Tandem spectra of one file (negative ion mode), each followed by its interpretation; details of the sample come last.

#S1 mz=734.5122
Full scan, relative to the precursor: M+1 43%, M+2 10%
734.5146, 9.3 [precursor]
450.2982, 23.9 [C22H45NO6P-]
432.2893, 7.9 [C22H43NO5P-]
302.2220, 5.0
301.2616, 3.9
301.2172, 100.0 [C20H29O2-]
301.1721, 2.7
257.2268, 19.2 [C19H29-]
203.1807, 4.2 [C15H23-]
196.0390, 4.4
140.0128, 3.5
105.0539, 2.5
96.0322, 2.3
Assignment: Ion formula probably C42H73NO7P-. Observed at 12.5 min. Collision energy 30.

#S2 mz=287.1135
287.1139, 9.9 [precursor]
227.9738, 16.4
203.9729, 6.7
196.9260, 4.9
96.0199, 4.6
73.0302, 5.7 [C3H5O2-]
59.0138, 100.0 [C2H3O2-]
56.9123, 4.6
Assignment: Ion formula probably C13H19O7-. Estimated probability 0.56. The spectrum may be mixed. Observed at 12.5 min. Collision energy 30.

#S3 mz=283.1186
239.2009, 47.5
99.0453, 100.0 [C5H7O2-]
97.0659, 60.5 [C6H9O-]
89.1187, 45.8
60.0807, 54.2
57.0345, 72.5 [C3H5O-]
Assignment: Ion formula probably C14H19O6-. This scan alone may not settle the call. Estimated probability 0.83. The spectrum may be mixed. Observed at 12.5 min. Collision energy 30.

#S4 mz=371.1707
352.1678, 22.0
267.7754, 23.2
87.0089, 31.2 [C3H3O3-]
59.9801, 22.1
59.0137, 100.0 [C2H3O2-]
57.9394, 21.6
Assignment: Ion formula probably C18H27O8-. Estimated probability 0.65. The spectrum may be mixed. Observed at 12.5 min. Collision energy 30.

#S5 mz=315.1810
315.1823, 34.5 [precursor]
93.0189, 26.4 [C2H5O4-]
91.0218, 71.6
87.0089, 38.1 [C3H3O3-]
59.0137, 100.0 [C2H3O2-]
Assignment: Ion formula C16H27O6-; adduct and structure open. This scan alone may not settle the call. Estimated probability 0.97. The spectrum may be mixed. Observed at 12.5 min. Collision energy 30.

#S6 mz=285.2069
285.2075, 100.0 [precursor]
267.1985, 37.1
229.8417, 27.8
65.8901, 23.1
59.0139, 91.3 [C2H3O2-]
Assignment: C16H29O4-; most likely C16H30O4 as [M-H]-. No structure assigned. Estimated probability 0.72. The spectrum may be mixed. Observed at 12.5 min. Collision energy 30.

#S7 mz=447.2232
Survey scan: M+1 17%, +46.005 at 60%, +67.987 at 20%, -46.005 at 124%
327.3075, 28.7
250.0145, 29.9
140.9466, 28.4
87.0089, 27.7 [C3H3O3-]
59.0139, 100.0 [C2H3O2-]
54.9638, 28.9
Assignment: Ion formula probably C21H35O10-. Estimated probability 0.78. Observed at 12.5 min. Collision energy 30.

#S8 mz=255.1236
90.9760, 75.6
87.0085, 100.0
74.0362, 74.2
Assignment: Ion formula probably C13H19O5-. The spectrum may be mixed. Observed at 12.5 min. Collision energy 30.

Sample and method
Acquired on: Thermo Orbitrap ID-X Tribrid
Study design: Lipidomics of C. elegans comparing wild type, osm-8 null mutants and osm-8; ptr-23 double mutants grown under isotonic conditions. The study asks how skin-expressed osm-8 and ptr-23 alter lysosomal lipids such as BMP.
Method: negative mode lipidomics, C18
Run type: pooled QC
Run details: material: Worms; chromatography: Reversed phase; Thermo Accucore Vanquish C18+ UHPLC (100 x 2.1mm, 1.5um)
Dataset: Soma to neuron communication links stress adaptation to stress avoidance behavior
